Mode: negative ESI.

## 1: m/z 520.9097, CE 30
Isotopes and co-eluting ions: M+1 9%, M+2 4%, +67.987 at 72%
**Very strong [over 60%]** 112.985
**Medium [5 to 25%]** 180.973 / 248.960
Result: Reads as inorganic or metal-containing ion. Confidence 0.80. Retention time: 13.8 min.

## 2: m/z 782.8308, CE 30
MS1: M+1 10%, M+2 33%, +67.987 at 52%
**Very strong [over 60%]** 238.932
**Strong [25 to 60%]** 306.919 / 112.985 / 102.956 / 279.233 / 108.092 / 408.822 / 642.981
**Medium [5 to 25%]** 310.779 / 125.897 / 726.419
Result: Reads as salt cluster ion (C11H11O22ClNa11-). A better scan would help confirm this. Confidence 0.90. Retention time: 13.9 min.

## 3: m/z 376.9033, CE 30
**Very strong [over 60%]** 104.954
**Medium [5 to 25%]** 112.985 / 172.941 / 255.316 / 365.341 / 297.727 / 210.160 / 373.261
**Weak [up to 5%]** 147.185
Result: Reads as inorganic or metal-containing ion. Confidence 0.80. The spectrum may be mixed. Retention time: 13.8 min.

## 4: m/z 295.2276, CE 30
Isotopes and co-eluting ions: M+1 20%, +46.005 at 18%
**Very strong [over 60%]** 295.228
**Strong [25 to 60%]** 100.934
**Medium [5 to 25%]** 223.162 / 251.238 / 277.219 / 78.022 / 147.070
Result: Neutral losses: CO2 to 251.238. The ion is C18H31O3-. A better scan would help confirm this. Retention time: 13.8 min.

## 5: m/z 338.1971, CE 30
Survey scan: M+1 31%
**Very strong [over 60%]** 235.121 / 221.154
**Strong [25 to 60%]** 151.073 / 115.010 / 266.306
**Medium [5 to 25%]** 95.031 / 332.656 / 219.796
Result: Ion formula probably C18H28NO5-. A better scan would help confirm this. Confidence 0.73. Retention time: 13.8 min.

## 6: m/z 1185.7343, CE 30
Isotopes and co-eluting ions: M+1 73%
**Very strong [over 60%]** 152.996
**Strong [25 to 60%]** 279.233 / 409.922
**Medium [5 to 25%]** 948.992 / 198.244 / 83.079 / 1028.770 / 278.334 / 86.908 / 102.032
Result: Fragment formulas: 279.233 C18H31O2-, 152.996 C3H6O5P-. Ion formula probably C63H111O16P2-. Confidence 0.63. Retention time: 13.8 min.
Possible structures for C63H112O16P2 [M-H]- (probability): CCCCCC=CCC=CCCCCCCCC(=O)OCC(O)COP(=O)(O)OCC(O)COP(=O)(O)OCC(COC(=O)CCCCCCCC=CCC=CCCCCC)OC(=O)CCCCCCCC=CCC=CCCCCC (42%); none of these (58%)

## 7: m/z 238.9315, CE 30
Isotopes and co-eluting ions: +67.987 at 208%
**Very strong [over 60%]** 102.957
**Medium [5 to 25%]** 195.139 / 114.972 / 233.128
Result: Reads as inorganic or metal-containing ion. Confidence 0.65. Retention time: 13.9 min.

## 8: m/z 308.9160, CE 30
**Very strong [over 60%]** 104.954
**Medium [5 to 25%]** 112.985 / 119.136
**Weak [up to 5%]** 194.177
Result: Reads as inorganic or metal-containing ion. Confidence 0.65. The spectrum may be mixed. Retention time: 13.9 min.

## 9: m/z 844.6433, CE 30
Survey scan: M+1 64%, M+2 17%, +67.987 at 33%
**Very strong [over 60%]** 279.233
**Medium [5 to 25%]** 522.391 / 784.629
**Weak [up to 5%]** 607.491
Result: Tentatively the lipid PC O-38:2 (C46H90NO7P, [M+HCOO]-). Confidence 0.69. Retention time: 13.8 min.

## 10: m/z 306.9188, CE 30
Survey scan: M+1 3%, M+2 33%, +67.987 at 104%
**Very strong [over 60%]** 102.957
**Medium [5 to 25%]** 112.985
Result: Reads as inorganic or metal-containing ion. Confidence 0.65. Retention time: 13.9 min.

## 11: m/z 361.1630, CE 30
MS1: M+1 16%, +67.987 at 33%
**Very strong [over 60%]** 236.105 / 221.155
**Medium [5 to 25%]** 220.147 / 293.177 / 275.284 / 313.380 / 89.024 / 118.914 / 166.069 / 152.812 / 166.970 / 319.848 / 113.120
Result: C18H26NaO6-; most likely C17H26O4 as [M-H+HCOONa]-. No structure assigned. This ion alone may not settle the call. Confidence 0.90. Retention time: 13.9 min.

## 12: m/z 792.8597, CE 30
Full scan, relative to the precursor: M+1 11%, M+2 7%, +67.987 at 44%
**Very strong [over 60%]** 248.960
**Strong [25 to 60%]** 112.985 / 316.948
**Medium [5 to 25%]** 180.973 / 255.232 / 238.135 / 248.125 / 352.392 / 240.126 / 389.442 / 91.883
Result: Reads as salt cluster ion (C12H8O20F6Na9-). Confidence 0.64. Retention time: 13.8 min.

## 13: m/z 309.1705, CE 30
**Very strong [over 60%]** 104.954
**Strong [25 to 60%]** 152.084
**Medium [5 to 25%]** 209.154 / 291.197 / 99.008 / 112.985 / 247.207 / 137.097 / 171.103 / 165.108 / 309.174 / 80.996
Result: Ion formula probably C17H25O5-. This spectrum alone may not be enough to confirm it. Much of the strong signal is not assigned to this ion. The spectrum may be mixed. Retention time: 13.8 min.

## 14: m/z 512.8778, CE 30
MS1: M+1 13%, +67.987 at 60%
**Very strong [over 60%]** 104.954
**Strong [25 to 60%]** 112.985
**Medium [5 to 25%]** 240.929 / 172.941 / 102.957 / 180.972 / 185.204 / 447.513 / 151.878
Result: Reads as inorganic or metal-containing ion. Confidence 0.80. Retention time: 13.8 min.

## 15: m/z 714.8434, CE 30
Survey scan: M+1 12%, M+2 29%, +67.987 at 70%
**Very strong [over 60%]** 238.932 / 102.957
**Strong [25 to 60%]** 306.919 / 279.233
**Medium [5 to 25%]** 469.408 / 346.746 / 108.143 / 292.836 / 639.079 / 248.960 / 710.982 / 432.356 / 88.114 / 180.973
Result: Reads as salt cluster ion (C10H10O20ClNa10-). A better scan would help confirm this. Confidence 0.76. Retention time: 13.8 min.

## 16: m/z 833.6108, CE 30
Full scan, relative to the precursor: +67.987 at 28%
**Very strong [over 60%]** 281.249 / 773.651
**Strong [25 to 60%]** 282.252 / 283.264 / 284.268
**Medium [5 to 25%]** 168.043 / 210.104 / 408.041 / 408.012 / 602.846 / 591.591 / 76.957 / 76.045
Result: Likely the lipid PC 36:1 (C44H86NO8P, [M+HCOO]-). What was isolated is the M+1 isotope of that ion. Confidence 0.89. Retention time: 13.8 min.

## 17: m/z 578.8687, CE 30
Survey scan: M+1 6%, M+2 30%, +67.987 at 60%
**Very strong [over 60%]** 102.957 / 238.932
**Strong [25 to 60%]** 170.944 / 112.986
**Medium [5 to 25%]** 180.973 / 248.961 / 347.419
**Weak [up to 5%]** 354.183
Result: Reads as inorganic or metal-containing ion. Confidence 0.80. Retention time: 13.9 min.

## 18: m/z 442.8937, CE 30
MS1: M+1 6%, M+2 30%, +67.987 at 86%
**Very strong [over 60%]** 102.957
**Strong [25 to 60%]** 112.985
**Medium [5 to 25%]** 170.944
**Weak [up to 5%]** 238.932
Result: Reads as inorganic or metal-containing ion. Confidence 0.80. Retention time: 13.9 min.

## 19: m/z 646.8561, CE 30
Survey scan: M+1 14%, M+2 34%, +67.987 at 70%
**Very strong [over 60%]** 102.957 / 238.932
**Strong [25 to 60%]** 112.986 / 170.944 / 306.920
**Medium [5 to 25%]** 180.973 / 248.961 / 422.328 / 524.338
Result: Reads as inorganic or metal-containing ion. Confidence 0.80. Retention time: 13.9 min.

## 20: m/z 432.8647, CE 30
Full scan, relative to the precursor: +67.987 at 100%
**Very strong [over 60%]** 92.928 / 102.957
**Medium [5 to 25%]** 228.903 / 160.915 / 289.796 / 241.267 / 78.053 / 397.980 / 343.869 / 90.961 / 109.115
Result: Reads as inorganic or metal-containing ion. Confidence 0.80. Retention time: 13.8 min.

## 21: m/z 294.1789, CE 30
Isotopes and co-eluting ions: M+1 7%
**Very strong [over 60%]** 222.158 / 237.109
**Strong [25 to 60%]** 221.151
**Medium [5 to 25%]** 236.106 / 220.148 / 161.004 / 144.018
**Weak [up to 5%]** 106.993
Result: The ion is C17H25O4-. What was isolated is the M+1 isotope of that ion. Retention time: 13.8 min.

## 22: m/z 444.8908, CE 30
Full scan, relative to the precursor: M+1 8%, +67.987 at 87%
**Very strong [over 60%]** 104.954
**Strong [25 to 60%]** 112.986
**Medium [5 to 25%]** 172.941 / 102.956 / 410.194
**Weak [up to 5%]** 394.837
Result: Reads as inorganic or metal-containing ion. Confidence 0.80. Retention time: 13.9 min.

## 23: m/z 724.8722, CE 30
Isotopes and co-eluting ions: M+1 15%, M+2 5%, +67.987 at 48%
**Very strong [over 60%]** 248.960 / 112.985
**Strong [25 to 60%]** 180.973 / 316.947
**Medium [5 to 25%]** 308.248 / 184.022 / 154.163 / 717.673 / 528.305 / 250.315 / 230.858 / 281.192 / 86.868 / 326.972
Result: Reads as salt cluster ion (C11H7O18F6Na8-). Confidence 0.87. Retention time: 13.8 min.

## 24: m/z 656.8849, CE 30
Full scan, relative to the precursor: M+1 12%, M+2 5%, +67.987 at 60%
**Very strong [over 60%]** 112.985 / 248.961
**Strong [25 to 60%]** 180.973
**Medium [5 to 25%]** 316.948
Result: Reads as inorganic or metal-containing ion. Confidence 0.80. Retention time: 13.9 min.

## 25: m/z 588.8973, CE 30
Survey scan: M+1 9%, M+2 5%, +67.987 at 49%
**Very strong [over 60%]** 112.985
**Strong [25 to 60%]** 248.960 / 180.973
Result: Reads as inorganic or metal-containing ion. Confidence 0.80. Retention time: 13.8 min.

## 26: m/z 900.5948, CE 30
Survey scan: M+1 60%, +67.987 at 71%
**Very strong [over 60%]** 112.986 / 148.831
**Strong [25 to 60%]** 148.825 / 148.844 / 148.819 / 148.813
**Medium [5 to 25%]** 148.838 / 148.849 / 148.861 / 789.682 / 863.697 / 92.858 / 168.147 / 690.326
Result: Ion formula probably C46H88NNaO12P-. This ion alone may not settle the call. Much of the strong signal is not assigned to this ion. Retention time: 13.8 min.

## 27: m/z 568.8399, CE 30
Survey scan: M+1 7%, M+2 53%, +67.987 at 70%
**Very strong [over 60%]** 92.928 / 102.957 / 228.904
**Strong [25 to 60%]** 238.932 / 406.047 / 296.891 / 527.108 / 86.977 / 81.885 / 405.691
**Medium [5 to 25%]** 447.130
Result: Reads as inorganic or metal-containing ion. Confidence 0.80. Retention time: 13.8 min.

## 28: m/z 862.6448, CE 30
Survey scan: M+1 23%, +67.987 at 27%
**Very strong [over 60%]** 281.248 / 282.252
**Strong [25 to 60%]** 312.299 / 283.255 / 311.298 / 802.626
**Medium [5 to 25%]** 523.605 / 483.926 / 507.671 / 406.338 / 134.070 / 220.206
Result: Neutral losses: C2H4O2 to 802.626. Ion formula probably C47H91NO10P-. What was isolated is the M+2 isotope of that ion. Retention time: 13.9 min.

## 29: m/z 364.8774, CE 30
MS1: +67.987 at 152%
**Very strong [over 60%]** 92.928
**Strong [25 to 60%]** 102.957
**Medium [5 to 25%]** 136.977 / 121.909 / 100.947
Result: Reads as inorganic or metal-containing ion. A better scan would help confirm this. Confidence 0.78. Retention time: 13.9 min.

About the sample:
Organism: Helicoverpa armigera
Acquired on: Thermo Fusion Tribrid Orbitrap
Study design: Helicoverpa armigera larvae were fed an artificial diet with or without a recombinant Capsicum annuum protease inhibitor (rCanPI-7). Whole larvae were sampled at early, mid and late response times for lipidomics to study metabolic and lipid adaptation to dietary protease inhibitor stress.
This injection: treatment: artificial diet with rCanPI-7 protease inhibitor; method: negative mode; time: late response (48 h); medium: artificial diet; material: whole larvae
Project: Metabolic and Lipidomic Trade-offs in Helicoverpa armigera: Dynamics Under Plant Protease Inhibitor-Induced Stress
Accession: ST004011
